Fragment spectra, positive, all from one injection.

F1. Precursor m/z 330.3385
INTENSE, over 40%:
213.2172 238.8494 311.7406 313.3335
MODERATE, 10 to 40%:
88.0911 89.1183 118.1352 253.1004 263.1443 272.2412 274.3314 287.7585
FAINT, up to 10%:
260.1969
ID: Ion formula probably C20H44NO2+. Some main peaks are unassigned, so the spectrum may be mixed. Eluted at 14.4 min.

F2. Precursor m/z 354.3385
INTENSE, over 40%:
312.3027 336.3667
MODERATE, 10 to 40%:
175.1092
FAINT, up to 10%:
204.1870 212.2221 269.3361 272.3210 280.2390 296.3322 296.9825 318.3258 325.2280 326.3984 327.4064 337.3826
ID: Ion formula probably C22H44NO2+. A better scan would help confirm this. Some main peaks are unassigned, so the spectrum may be mixed. Eluted at 14.4 min.

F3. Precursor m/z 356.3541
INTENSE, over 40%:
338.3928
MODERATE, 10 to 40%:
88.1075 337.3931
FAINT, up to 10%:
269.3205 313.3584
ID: Composition C22H46NO2+; not identified further. Some main peaks are unassigned, so the spectrum may be mixed. Eluted at 14.5 min.

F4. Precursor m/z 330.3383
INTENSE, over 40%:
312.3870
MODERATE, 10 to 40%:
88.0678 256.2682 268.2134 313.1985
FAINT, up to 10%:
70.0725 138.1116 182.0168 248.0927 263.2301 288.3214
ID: Ion formula probably C20H44NO2+. Some main peaks are unassigned, so the spectrum may be mixed. Eluted at 14.5 min.

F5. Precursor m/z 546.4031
INTENSE, over 40%:
133.0866 165.0916 [C10H13O2+] 291.2337 [C19H31O2+]
MODERATE, 10 to 40%:
121.0652 [C8H9O+] 177.1131 209.1176 [C12H17O3+] 247.2077 [C17H27O+]
FAINT, up to 10%:
147.0809 [C10H11O+] 209.7543 236.1037 273.2203 337.0365 369.3210 403.2354 [C20H35O8+ loss of C9H21N] 409.0238 424.0033 436.2040 453.8796
ID: [M+NH4]+ of C29H52O8; a weak lead is CCCCCCCCCc1ccc(OCCOCCOCCOCCOCCOCCOCCO)cc1 or something close to it. (p = 0.51). Eluted at 14.5 min.
Structure candidates for C29H52O8 [M+NH4]+, most likely first: 0.21 CCCCCCCCCc1ccc(OCCOCCOCCOCCOCCOCCOCCO)cc1; 0.17 CCCCCCC(C)(C)c1ccc(OCCOCCOCCOCCOCCOCCOCCO)cc1; 0.62 not listed

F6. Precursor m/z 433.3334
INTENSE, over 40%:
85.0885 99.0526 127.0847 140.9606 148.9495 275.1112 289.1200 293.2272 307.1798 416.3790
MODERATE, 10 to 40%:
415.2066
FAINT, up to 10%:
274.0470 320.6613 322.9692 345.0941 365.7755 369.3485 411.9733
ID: Ion formula probably C27H45O4+. A better scan would help confirm this. Some main peaks are unassigned, so the spectrum may be mixed. Eluted at 14.6 min.

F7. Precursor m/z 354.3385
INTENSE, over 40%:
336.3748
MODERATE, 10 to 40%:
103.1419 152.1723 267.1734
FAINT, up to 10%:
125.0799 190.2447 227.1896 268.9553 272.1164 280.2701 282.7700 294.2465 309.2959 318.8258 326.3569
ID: Ion formula probably C22H44NO2+. Some main peaks are unassigned, so the spectrum may be mixed. Eluted at 14.6 min.

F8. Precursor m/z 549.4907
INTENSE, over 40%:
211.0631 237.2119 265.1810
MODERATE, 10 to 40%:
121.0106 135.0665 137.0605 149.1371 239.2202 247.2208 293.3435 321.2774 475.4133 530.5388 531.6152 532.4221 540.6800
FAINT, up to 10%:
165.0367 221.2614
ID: Ion formula probably C35H65O4+. Eluted at 14.7 min.

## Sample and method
Source: Homo sapiens
Mass spectrometer: LTQ Orbitrap Velos
Sample metadata: material: cells; treatment: viral protein ORF3a plasmid; strain: HEK293T; time: 48 h
Title: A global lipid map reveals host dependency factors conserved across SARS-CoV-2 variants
